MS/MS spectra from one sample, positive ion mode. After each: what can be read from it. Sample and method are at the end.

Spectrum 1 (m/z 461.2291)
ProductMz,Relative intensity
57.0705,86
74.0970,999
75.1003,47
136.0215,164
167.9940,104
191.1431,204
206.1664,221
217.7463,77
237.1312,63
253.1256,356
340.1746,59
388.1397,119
Small ions: 74.0970 C4H12N+, 57.0705 C4H9+. No confident formula. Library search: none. It comes off at 10.3 min.

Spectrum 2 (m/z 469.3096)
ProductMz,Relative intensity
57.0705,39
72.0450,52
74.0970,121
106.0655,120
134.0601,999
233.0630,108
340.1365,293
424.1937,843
Small ions: 134.0601 C8H8NO+, 106.0655 C7H8N+, 74.0970 C4H12N+, 72.0450 C3H6NO+. No confident formula. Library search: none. It comes off at 10.3 min.

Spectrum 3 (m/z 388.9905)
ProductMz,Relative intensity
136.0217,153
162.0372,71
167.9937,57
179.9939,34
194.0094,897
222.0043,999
Candidate ion formulas, none certain: C13H10FN2O7S2+ 0.11. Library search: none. It comes off at 10.4 min.

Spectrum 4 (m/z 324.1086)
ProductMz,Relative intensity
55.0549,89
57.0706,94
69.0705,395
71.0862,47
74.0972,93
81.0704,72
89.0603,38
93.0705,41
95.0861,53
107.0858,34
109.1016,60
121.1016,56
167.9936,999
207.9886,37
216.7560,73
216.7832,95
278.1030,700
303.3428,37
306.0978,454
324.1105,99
Neutral losses: H2O to 306.0978, CH2O2 to 278.1030. Candidate ion formulas, none certain: C15H18NO7+ 0.86. Top candidate: [M+H]+ of C15H17NO7. Under C15H18NO7+: main product ions: 306.0978 C15H16NO6+, 278.1030 C14H16NO5+, 121.1016 C9H13+, 109.1016 C8H13+, 95.0861 C7H11+, 93.0705 C7H9+, 81.0704 C6H9+, 74.0972 C4H12N+, 71.0862 C5H11+, 69.0705 C5H9+, 57.0706 C4H9+, 55.0549 C4H7+. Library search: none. It comes off at 10.5 min.

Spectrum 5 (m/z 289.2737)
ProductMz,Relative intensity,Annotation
57.0706,817,C4H9+
71.0862,655,C5H11+
75.0447,193,C3H7O2+
85.1017,367,C6H13+
89.0602,92,
103.0393,999,
107.0707,63,C4H11O3+ (loss of C13H26)
121.0497,135,
124.0218,36,
Ion C17H37O3+, likely [M+H]+ of C17H36O3; structure open. Likely class: Glycerolipids. It comes off at 10.5 min.
Possible structures for C17H36O3 [M+H]+ (probability): 2-methoxy-3-tridecoxypropan-1-ol, CCCCCCCCCCCCCOCC(CO)OC, p=9%; 2-(2-tridecoxyethoxy)ethanol, CCCCCCCCCCCCCOCCOCCO, p=4%; none of these, p=87%

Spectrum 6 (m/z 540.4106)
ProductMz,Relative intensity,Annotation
57.0706,423,C4H9+
59.0498,128,C3H7O+
71.0861,379,C5H11+
73.0654,38,
74.0970,827,
75.1003,193,
85.1017,258,C6H13+
87.0445,230,C4H7O2+
89.0602,447,C4H9O2+
99.1172,51,C7H15+
103.0393,999,C4H7O3+
103.0757,150,C5H11O2+
113.1328,31,
121.0859,34,
131.0703,81,C6H11O3+
133.0860,254,C6H13O3+
147.0650,88,C6H11O4+
147.1018,40,
163.0962,33,
175.0961,39,
177.1120,68,C8H17O4+
207.1225,33,
Ion formula probably C27H58NO9+. It comes off at 10.5 min.

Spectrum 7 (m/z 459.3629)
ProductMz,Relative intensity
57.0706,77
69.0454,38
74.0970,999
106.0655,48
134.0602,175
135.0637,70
Small ions: 134.0602 C8H8NO+, 74.0970 C4H12N+. No confident formula. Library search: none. It comes off at 10.6 min.

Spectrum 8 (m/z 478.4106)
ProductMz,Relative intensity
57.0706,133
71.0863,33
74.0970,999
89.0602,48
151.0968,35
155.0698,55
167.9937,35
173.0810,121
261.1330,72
Candidate ion formulas, none certain: C26H56NO6+ 0.86. Under C26H56NO6+: main product ions: 173.0810 C8H13O4+, 155.0698 C8H11O3+, 57.0706 C4H9+. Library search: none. It comes off at 10.7 min.

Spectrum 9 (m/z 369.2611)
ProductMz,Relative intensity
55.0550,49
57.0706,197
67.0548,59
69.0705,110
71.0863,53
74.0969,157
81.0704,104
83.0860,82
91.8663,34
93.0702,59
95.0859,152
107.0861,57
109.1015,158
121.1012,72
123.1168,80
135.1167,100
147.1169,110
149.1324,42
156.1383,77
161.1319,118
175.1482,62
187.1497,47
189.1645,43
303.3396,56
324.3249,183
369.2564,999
Small ions: 156.1383 C9H18NO+, 149.1324 C11H17+, 147.1169 C11H15+, 123.1168 C9H15+, 121.1012 C9H13+, 109.1015 C8H13+, 107.0861 C8H11+, 95.0859 C7H11+, 93.0702 C7H9+, 83.0860 C6H11+, 81.0704 C6H9+, 74.0969 C4H12N+, 69.0705 C5H9+, 67.0548 C5H7+. No confident formula. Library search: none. It comes off at 10.7 min.

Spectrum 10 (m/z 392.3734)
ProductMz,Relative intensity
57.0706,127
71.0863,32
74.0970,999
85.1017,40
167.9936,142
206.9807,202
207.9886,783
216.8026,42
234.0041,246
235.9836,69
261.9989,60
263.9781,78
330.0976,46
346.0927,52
Ion formula probably C22H50NO4+. Some main peaks are unassigned, so the spectrum may be mixed. It comes off at 10.7 min.

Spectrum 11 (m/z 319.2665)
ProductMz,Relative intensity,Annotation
57.0706,962,C4H9+
58.9958,30,
67.0552,37,
69.0707,69,C5H9+
71.0862,999,C5H11+
77.0062,893,C2H5OS+
81.0705,75,C6H9+
83.0861,54,C6H11+
89.0603,114,
95.0167,54,C2H7O2S+
95.0862,127,C7H11+
108.0448,77,
109.1017,78,C8H13+
112.0758,35,
121.1012,54,C9H13+ (loss of C9H26O2S)
123.1171,36,
130.1595,120,
151.0962,37,
156.1386,47,
157.1912,30,
190.1229,92,
207.1415,425,C10H23O2S+ (loss of C8H16)
224.2269,38,
284.1247,33,
Ion C18H39O2S+, likely [M+H]+ of C18H38O2S; structure open. It comes off at 10.7 min.

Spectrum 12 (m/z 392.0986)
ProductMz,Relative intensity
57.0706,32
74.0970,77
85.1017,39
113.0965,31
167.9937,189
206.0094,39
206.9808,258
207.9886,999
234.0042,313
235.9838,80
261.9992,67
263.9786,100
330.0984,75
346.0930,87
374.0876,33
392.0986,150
Candidate ion formulas, none certain: C18H18NO9+ 0.78. Top candidate: [M+H]+ of C18H17NO9. Under C18H18NO9+: fragments: 346.0930 C17H16NO7+, 330.0984 C17H16NO6+. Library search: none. It comes off at 10.7 min.

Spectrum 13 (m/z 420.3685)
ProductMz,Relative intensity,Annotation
57.0706,125,C4H9+
74.0971,999,C4H12N+
167.9938,53,
388.1219,111,
Ion formula probably C23H50NO5+. It comes off at 10.7 min.

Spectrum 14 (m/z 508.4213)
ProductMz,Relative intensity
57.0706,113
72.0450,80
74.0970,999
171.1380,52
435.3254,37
Candidate ion formulas, none certain: C27H58NO7+ 0.76. Under C27H58NO7+: fragments: 171.1380 C10H19O2+, 57.0706 C4H9+. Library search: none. It comes off at 10.8 min.

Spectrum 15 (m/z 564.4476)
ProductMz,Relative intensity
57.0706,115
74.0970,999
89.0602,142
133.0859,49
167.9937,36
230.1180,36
Small ions: 89.0602 C4H9O2+, 74.0970 C4H12N+. Candidate ion formulas, none certain: C30H62NO8+ 0.85. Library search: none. It comes off at 10.8 min.

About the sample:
MS platform: Q Exactive HF
Preparation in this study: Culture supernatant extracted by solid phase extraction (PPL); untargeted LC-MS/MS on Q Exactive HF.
Extract: solid phase extraction (PPL)
Material: culture supernatant
Dataset: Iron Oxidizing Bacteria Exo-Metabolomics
